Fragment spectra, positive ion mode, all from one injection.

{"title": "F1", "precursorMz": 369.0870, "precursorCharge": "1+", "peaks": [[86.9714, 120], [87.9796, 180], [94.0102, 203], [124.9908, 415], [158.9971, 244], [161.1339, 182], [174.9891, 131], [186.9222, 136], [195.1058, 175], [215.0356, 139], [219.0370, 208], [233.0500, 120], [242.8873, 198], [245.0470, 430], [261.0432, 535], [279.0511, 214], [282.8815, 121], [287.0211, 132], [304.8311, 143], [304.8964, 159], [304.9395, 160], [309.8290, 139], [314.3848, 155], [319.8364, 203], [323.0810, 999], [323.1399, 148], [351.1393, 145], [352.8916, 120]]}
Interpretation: Neutral losses: CH2O2 to 323.0810. Retention time: 8.6 min.

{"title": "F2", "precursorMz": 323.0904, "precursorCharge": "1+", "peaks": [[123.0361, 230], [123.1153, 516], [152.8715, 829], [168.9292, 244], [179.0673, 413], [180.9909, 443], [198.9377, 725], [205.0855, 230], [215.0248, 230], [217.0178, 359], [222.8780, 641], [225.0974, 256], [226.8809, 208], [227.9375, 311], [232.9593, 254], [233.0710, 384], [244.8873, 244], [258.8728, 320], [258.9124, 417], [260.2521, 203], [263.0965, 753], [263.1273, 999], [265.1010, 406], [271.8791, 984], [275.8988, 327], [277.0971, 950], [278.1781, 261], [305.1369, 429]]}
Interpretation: Tentative composition C14H20KO6+. This ion alone may not settle the call. Much of the strong signal is not assigned to this ion. Retention time: 8.6 min.

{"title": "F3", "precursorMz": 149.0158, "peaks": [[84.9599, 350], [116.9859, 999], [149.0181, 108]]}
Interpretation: Likely inorganic or metal-containing ion. Estimated probability 0.80. Retention time: 8.7 min.

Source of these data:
Organism or sample type: Mus musculus
Mass spectrometer: 6545 Q-TOF LC/MS
Sample metadata: treatment: ARDS, engineered EVs (IL4); latitude and longitude as deposited: 40.00 N, 83.02 W; material: bronchoalveolar lavage fluid; health: ARDS; extract: chloroform-methanol-water (1:3:1)
Data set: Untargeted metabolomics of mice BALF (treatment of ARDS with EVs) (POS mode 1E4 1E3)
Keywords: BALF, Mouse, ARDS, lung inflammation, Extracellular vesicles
